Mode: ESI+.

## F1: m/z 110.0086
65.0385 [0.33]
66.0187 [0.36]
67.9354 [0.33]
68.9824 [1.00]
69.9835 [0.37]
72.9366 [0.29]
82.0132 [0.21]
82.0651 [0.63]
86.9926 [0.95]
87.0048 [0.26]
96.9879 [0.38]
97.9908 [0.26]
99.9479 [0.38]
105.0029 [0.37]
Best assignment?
Precursor loses CO to 82.0132, CO2 to 66.0187. Retention time: 0.9 min.

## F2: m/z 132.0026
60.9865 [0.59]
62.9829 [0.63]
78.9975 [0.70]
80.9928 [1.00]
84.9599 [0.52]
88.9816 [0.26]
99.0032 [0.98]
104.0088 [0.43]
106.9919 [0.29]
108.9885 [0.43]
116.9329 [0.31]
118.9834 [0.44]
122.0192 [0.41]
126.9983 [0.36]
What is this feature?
Likely metal adduct ion. Retention time: 0.9 min.

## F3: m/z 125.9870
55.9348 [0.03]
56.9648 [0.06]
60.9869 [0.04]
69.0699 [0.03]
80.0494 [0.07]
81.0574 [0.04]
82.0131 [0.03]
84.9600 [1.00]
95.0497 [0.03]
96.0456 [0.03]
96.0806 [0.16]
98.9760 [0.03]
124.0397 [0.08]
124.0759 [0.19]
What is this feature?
Unknown. Retention time: 0.9 min.

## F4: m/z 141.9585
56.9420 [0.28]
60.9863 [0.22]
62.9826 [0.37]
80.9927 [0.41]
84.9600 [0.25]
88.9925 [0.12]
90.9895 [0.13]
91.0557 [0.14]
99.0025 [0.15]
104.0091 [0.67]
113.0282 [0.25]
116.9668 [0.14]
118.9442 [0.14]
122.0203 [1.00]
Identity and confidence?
Not annotated. Retention time: 1.3 min.

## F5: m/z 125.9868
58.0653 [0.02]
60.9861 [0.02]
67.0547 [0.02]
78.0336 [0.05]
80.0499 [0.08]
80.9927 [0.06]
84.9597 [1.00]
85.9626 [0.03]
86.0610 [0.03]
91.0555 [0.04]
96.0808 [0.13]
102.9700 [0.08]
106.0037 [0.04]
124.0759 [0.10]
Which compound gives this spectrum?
No annotation. Retention time: 1.5 min.

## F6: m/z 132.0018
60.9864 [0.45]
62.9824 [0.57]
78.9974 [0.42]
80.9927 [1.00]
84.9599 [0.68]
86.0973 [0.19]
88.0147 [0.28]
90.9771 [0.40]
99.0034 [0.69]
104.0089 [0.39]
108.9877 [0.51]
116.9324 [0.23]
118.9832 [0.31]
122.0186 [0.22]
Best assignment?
Likely metal adduct ion. Retention time: 1.6 min.

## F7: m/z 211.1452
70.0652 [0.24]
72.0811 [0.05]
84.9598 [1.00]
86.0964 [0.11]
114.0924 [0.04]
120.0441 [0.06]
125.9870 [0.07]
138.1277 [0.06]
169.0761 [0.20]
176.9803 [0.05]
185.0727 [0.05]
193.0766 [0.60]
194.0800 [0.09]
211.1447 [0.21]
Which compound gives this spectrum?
By mass alone: 138.1277 C9H16N+, 86.0964 C5H12N+, 72.0811 C4H10N+, 70.0652 C4H8N+. Possible markers: 70.0652 (proline immonium). Retention time: 1.7 min.

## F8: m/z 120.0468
60.9744 [0.03]
62.9823 [0.02]
65.0386 [0.84] = C5H5+ (C2HNO lost)
66.0415 [0.09]
72.0809 [0.08]
77.0383 [0.02]
78.9847 [0.54]
79.9846 [0.03]
80.9921 [0.03]
92.0496 [1.00] = C6H6N+ (CO lost)
93.0538 [0.03]
96.9953 [0.23]
99.9485 [0.02]
120.0441 [0.12] = precursor
What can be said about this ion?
Likely formula C7H5NO ([M+H]+, ion C7H6NO+). Retention time: 1.7 min.
Chance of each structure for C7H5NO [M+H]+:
  0.21 2-Hydroxybenzonitrile, N#Cc1ccccc1O
  0.06 Anthranil, c1ccc2nocc2c1
  0.06 7-oxabicyclo[4.1.0]hepta-2,4-diene-2-carbonitrile, N#CC1=CC=CC2OC12
  0.03 7-azabicyclo[4.2.0]octa-1(6),2,4,7-tetraen-2-ol, Oc1cccc2c1C=N2
  0.03 7-oxabicyclo[4.1.0]hepta-2,4-diene-1-carbonitrile, N#CC12C=CC=CC1O2
  0.61 not listed

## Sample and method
Species: Pseudomonas aurantiaca
Acquired on: maXis
Preparation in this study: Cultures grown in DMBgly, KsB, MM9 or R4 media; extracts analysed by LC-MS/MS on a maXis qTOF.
Run details: strain: PB-St2; medium: KsB
Data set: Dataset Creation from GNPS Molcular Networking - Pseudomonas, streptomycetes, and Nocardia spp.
